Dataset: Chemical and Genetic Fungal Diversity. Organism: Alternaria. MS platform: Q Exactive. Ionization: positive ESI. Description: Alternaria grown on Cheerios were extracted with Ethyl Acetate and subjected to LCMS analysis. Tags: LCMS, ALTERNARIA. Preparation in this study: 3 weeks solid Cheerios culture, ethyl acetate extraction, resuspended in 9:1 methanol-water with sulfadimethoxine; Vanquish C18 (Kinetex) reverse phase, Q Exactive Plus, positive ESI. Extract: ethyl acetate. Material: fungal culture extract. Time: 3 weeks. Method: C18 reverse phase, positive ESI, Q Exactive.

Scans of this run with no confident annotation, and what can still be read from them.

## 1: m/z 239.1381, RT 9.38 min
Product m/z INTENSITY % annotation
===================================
81.070      1
109.064     1
111.080     1
115.039     2
125.023     4           C6H5O3+
125.059     3
135.080     1
137.059     4
139.039     4           C7H7O3+
139.075     3
142.050     5           C6H8NO3+ (loss of C6H11N)
153.091     11          C9H13O2+ (loss of C3H6N2O)
156.102     1
157.049     2
171.101     1
180.101     4
181.085     7           C10H13O3+ (loss of C2H6N2)
197.080     12
198.083     3
198.112     100         C10H16NO3+ (loss of C2H3N)
199.096     3
199.115     5
Call: Ion formula probably C12H19N2O3+. Estimated probability 0.87.

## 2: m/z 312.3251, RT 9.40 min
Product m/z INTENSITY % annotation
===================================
55.054      1           C4H7+
57.070      4           C4H9+
67.054      1           C5H7+
69.070      1           C5H9+
71.085      3           C5H11+
73.028      2
81.070      1           C6H9+
83.085      2           C6H11+
85.101      2           C6H13+
88.076      1           C4H10NO+
89.060      1
91.054      1
95.085      2           C7H11+
97.101      1           C7H13+
102.091     1           C5H12NO+
109.101     1           C8H13+
116.107     1           C6H14NO+
123.117     1           C9H15+
175.111     2
227.142     2
239.147     1
256.180     1
283.205     1
312.326     100         precursor
Call: Likely formula C20H41NO ([M+H]+, ion C20H42NO+). Estimated probability 0.85.

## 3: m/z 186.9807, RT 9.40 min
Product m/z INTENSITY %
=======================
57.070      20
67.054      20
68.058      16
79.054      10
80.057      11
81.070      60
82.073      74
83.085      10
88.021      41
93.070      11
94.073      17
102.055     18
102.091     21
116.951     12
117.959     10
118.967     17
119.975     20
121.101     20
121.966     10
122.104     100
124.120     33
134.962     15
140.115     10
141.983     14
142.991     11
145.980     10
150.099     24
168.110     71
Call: Mass differences fit CO2 to 142.991.

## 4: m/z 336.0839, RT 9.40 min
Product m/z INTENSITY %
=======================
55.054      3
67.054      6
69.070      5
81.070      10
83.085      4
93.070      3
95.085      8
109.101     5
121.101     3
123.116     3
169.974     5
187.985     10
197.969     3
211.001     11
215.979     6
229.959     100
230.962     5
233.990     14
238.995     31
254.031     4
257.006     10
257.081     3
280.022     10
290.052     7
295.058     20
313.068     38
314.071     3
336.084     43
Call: Low-mass fragments fit 95.085 C7H11+, 81.070 C6H9+, 69.070 C5H9+, 67.054 C5H7+.

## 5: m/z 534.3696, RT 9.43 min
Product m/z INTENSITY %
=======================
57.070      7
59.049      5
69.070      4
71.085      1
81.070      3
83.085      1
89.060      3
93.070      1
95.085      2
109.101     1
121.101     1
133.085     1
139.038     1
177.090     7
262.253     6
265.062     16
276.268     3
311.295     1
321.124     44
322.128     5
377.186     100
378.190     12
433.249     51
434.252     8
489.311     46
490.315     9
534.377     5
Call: Mass differences fit C2H7N to 489.311. Candidate ion formulas, none certain: C31H53NO4P+ (score 0.75, explains 81%). The first would be C31H52NO4P as [M+H]+. Assuming C31H53NO4P+: main product ions: 489.311 C29H46O4P+, 433.249 C25H38O4P+, 377.186 C21H30O4P+, 321.124 C17H22O4P+, 265.062 C13H14O4P+, 262.253 C18H32N+, 59.049 C3H7O+, 57.070 C4H9+.

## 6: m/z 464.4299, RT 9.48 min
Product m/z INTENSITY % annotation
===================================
57.070      29          C4H9+
59.049      3
69.070      4           C5H9+
71.085      29          C5H11+
73.065      3
83.085      4           C6H11+
85.101      25          C6H13+
89.059      100
90.063      3
95.085      1
97.101      5           C7H13+
99.116      3
107.070     9           C4H11O3+
109.101     2
111.116     4
113.132     1
117.091     1
125.133     1
130.086     7
133.086     45
151.096     7           C6H15O4+
177.111     11
195.122     36          C8H19O5+
288.054     1
421.141     1
447.404     36          C26H55O5+ (loss of NH3)
448.408     8
464.423     1
Call: [M+NH4]+ of C26H54O5; a weak lead is 2-[2-[2-(2-octadecoxyethoxy)ethoxy]ethoxy]ethanol, CCCCCCCCCCCCCCCCCCOCCOCCOCCOCCO or something close to it. Estimated probability 0.67.
Possible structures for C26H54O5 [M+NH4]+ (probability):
  2-[2-[2-(2-octadecoxyethoxy)ethoxy]ethoxy]ethanol, CCCCCCCCCCCCCCCCCCOCCOCCOCCOCCO (0.67)
  not listed (0.33)

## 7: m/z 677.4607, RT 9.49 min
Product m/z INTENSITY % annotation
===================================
57.070      3           C4H9+
67.054      4           C5H7+
81.070      2           C6H9+
83.085      2           C6H11+
95.085      3           C7H11+
97.101      4           C7H13+
109.101     7           C8H13+
125.096     3           C8H13O+
189.112     3           C9H17O4+
195.099     8           C9H16NaO3+
211.094     9           C9H16NaO4+
227.127     5           C12H19O4+
268.047     3
362.076     3
410.160     7
419.148     4
421.219     12          C21H34NaO7+
436.148     5
438.195     3
445.126     2
451.190     2
463.135     25
467.374     2
489.354     11          C28H50NaO5+
505.348     9           C28H50NaO6+
607.266     23
635.297     6
677.456     100         precursor
Call: The ion is C37H66NaO9+. Estimated probability 0.98.

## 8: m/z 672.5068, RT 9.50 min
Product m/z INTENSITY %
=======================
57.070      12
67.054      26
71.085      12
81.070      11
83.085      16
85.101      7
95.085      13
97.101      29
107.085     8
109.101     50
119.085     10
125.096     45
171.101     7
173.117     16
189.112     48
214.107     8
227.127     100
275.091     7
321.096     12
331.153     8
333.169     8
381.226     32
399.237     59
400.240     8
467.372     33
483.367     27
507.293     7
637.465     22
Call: Low-mass fragments fit 173.117 C9H17O3+, 171.101 C9H15O3+, 125.096 C8H13O+, 119.085 C9H11+, 109.101 C8H13+, 107.085 C8H11+, 97.101 C7H13+, 95.085 C7H11+, 85.101 C6H13+, 83.085 C6H11+, 81.070 C6H9+, 71.085 C5H11+, 67.054 C5H7+, 57.070 C4H9+.

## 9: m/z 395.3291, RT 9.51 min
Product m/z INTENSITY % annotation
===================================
57.070      24          C4H9+
69.070      97          C5H9+
81.070      10          C6H9+
83.085      31          C6H11+
95.085      9           C7H11+
109.101     8           C8H13+
114.961     6
123.116     6           C9H15+
125.132     15          C9H17+
143.085     16          C11H11+
157.101     8           C12H13+
170.117     11
171.117     7           C13H15+
182.117     100
183.120     22
185.132     8           C14H17+
199.148     11          C15H19+
211.147     9           C16H19+
213.163     28          C16H21+
214.167     10
225.163     18          C17H21+
226.166     8
251.179     14          C19H23+
253.194     7           C19H25+
293.226     7           C22H29+
311.236     7           C22H31O+ (loss of C6H12)
377.319     13          C28H41+ (loss of H2O)
395.330     36          precursor
Call: The ion is C28H43O+. Estimated probability 0.99.
Possible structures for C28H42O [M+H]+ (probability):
  CC(C)C(C)C=CC(C)C1CC=C2C3=C(CCC21C)C1(C)CCC(O)CC1=CC3 (0.31)
  not listed (0.69)

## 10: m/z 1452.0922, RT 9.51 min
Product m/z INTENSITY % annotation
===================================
105.070     9           C8H9+
107.085     6           C8H11+
109.101     8           C8H13+
119.085     7           C9H11+
121.101     4
133.101     8           C10H13+
135.116     4
147.116     5           C11H15+
184.073     5
235.205     5           C16H27O+
252.231     42          C16H30NO+
259.241     15          C19H31+
276.268     100         C19H34N+
277.274     5
294.278     10          C19H36NO+
318.278     4           C21H36NO+
348.288     12          C22H38NO2+
366.299     8           C22H40NO3+
482.470     19          C34H60N+
498.465     8           C34H60NO+
510.465     40          C35H60NO+
511.469     5
528.476     43
530.491     7
546.486     39
547.492     4
708.537     47
709.538     7
Call: Ion formula probably C82H151N2O18+. Another ion of the same compound would help confirm this. Estimated probability 0.55.

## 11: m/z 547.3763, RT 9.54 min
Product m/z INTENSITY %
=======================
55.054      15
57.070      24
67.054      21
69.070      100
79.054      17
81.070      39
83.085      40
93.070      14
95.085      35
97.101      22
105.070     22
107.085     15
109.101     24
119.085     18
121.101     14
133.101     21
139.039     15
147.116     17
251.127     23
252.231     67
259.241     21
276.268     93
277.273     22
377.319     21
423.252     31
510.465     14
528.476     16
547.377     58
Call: Candidate ion formulas, none certain: C28H55N2O6S+ (score 0.58, explains 96%). Assuming C28H55N2O6S+: main product ions: 423.252 C19H39N2O6S+, 377.319 C20H45N2O2S+, 276.268 C19H34N+, 259.241 C19H31+, 252.231 C16H30NO+, 251.127 C14H19O4+, 147.116 C11H15+, 139.039 C7H7O3+, 133.101 C10H13+, 119.085 C9H11+, 109.101 C8H13+, 107.085 C8H11+, 105.070 C8H9+, 97.101 C7H13+, 95.085 C7H11+, 93.070 C7H9+, 83.085 C6H11+, 81.070 C6H9+, 79.054 C6H7+, 69.070 C5H9+, 67.054 C5H7+, 57.070 C4H9+, 55.054 C4H7+.

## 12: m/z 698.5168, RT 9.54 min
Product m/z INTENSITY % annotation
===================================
55.054      8           C4H7+
59.060      24
67.054      31          C5H7+
69.070      12          C5H9+
81.070      16          C6H9+
83.085      17          C6H11+
93.069      7           C7H9+
95.085      14          C7H11+
97.101      34          C7H13+
107.085     11          C8H11+
109.101     50          C8H13+
121.101     7
125.096     39          C8H13O+
173.117     15          C9H17O3+
189.112     42          C9H17O4+
210.148     17          C12H20NO2+
227.127     100         C12H19O4+
228.158     7
257.211     10          C15H29O3+
258.214     7
306.278     15          C20H36NO+
381.225     11          C21H33O6+
399.236     54          C21H35O7+
400.239     8
491.371     13          C30H51O5+
493.387     34          C30H53O5+
509.382     30          C30H53O6+
663.480     27          C39H67O8+ (loss of H2O + NH3)
Call: Ion formula probably C39H72NO9+.

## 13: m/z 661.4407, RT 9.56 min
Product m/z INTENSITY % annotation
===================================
57.070      1           C4H9+
67.054      1           C5H7+
69.070      1           C5H9+
71.085      1
81.070      1           C6H9+
83.085      1           C6H11+
85.101      1
93.069      1           C7H9+
95.085      1           C7H11+
107.085     1           C8H11+
109.101     1           C8H13+
121.101     1
133.101     2           C10H13+
134.104     1
135.041     1           C6H8NaO2+
219.062     1           C10H12NaO4+
220.069     1
221.078     14          C10H14NaO4+
222.081     1
237.073     1           C10H14NaO5+
257.210     2           C15H29O3+
374.206     1
387.235     1
447.359     1           C30H48NaO+
463.353     11          C30H48NaO2+
464.358     2
507.343     3           C31H48NaO4+
661.441     100         precursor
Call: Ion formula probably C40H62NaO6+. Another ion of the same compound would help confirm this. Estimated probability 0.64.

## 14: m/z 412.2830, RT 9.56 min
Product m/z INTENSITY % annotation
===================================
95.085      4           C7H11+
97.065      4           C6H9O+
107.085     3
109.101     5           C8H13+
119.085     4           C9H11+
121.101     3
140.034     3
143.085     9           C11H11+
161.132     3
170.117     18          C9H16NO2+
182.117     72          C10H16NO2+
183.120     4
196.096     11          C10H14NO3+
196.133     7           C11H18NO2+
199.148     3
201.163     5           C15H21+
213.163     15          C16H21+
214.107     100
215.110     6
217.194     8           C16H25+
224.164     7           C13H22NO2+
225.163     10          C17H21+
231.174     9           C16H23O+
243.173     4           C17H23O+
384.289     9           C25H38NO2+ (loss of CO)
394.273     27          C26H36NO2+ (loss of H2O)
395.276     5
412.283     59          precursor
Call: The ion is C26H38NO3+. Estimated probability 0.99.

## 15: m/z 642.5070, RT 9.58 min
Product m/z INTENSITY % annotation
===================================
67.054      21          C5H7+
69.070      24          C5H9+
81.070      42          C6H9+
93.070      27          C7H9+
95.085      49          C7H11+
105.070     16          C8H9+
107.085     41          C8H11+
109.101     100         C8H13+
119.085     43          C9H11+
121.101     64
123.117     25          C9H15+
127.111     15          C8H15O+
133.101     29          C10H13+
135.117     41          C10H15+
137.096     38          C9H13O+
147.116     25          C11H15+
149.096     23          C10H13O+
149.132     35          C11H17+
153.127     15          C10H17O+
159.116     20          C12H15+
161.132     15          C12H17+
167.106     49          C10H15O2+
175.147     14          C13H19+
183.101     17          C10H15O3+
185.117     98          C10H17O3+
193.159     28          C13H21O+
201.164     13          C15H21+
377.318     18
Call: Ion formula probably C40H68NO5+. Estimated probability 0.50.

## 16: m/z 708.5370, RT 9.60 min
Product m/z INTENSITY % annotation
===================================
57.070      7           C4H9+
67.054      9           C5H7+
69.070      17          C5H9+
79.054      7           C6H7+
81.070      17          C6H9+
83.085      12          C6H11+
93.070      8           C7H9+
95.085      17          C7H11+
97.101      10          C7H13+
105.070     9           C8H9+
107.085     8           C8H11+
108.080     7           C7H10N+
109.101     11          C8H13+
119.085     8           C9H11+
121.101     7
133.101     11          C10H13+
147.116     9           C11H15+
252.231     40          C16H30NO+
259.241     15          C19H31+
276.268     100         C19H34N+
277.272     11
294.278     9           C19H36NO+
348.288     8           C22H38NO2+
366.299     7           C22H40NO3+
482.471     14          C34H60N+
498.466     7           C34H60NO+
510.465     28          C35H60NO+
528.476     21          C35H62NO2+
Call: Likely formula C41H73NO8 ([M+H]+, ion C41H74NO8+). Estimated probability 0.75.

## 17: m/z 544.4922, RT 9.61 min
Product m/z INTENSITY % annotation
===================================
56.050      6           C3H6N+
57.070      6           C4H9+
60.045      100         C2H6NO+
67.054      5           C5H7+
69.070      8           C5H9+
81.070      8           C6H9+
83.085      8           C6H11+
86.060      11          C4H8NO+
90.055      5           C3H8NO2+
93.070      5           C7H9+
95.085      8           C7H11+
97.101      6           C7H13+
109.101     4           C8H13+
121.101     5
135.116     4
244.226     8           C14H30NO2+
252.268     12          C17H34N+
254.284     4           C17H36N+
264.268     49          C18H34N+
265.250     14
270.278     7           C17H36NO+
282.278     92          C18H36NO+
283.282     8
300.289     30          C18H38NO2+
508.471     14          C32H62NO3+ (loss of 2 H2O)
526.482     54          C32H64NO4+ (loss of H2O)
527.485     9
544.493     6           precursor
Call: Tentatively the lipid Cer 32:0;O4 (C32H65NO5, [M+H]+). Estimated probability 0.59.

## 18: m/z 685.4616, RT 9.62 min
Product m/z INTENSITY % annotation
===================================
60.044      5
67.054      18          C5H7+
69.070      3           C5H9+
81.070      10          C6H9+
83.085      4           C6H11+
93.070      4           C7H9+
95.085      11          C7H11+
107.085     4           C8H11+
109.101     31          C8H13+
119.085     4           C9H11+
121.101     4
123.116     4           C9H15+
135.116     5           C10H15+
137.096     3           C9H13O+
149.132     3           C11H17+
165.091     6           C10H13O2+
173.117     6           C9H17O3+
177.088     4           C9H14NaO2+
183.101     11          C10H15O3+
195.099     15          C9H16NaO3+
210.148     3
282.279     5
308.148     3
405.223     23          C21H34NaO6+
491.372     7           C30H51O5+
513.353     33          C30H50NaO5+
514.357     6
685.461     100         precursor
Call: Ion formula probably C39H66NaO8+.

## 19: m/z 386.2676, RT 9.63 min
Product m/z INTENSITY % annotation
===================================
95.085      6           C7H11+
119.085     6           C9H11+
121.101     4
135.117     4           C10H15+
145.101     3
147.116     4
170.117     52          C9H16NO2+
171.121     3
173.132     31          C13H17+
174.135     3
175.148     12          C13H19+
182.117     8           C10H16NO2+
187.148     3
189.163     7           C14H21+
191.179     18          C14H23+
196.096     9           C10H14NO3+
196.133     28          C11H18NO2+
197.136     2
199.148     8           C15H19+
210.148     3
214.107     100
215.110     7
217.158     4           C15H21O+
311.187     6
358.273     5           C23H36NO2+ (loss of CO)
368.257     60          C24H34NO2+ (loss of H2O)
369.260     11
386.268     97          precursor
Call: Likely formula C24H35NO3 ([M+H]+, ion C24H36NO3+). Estimated probability 0.92.
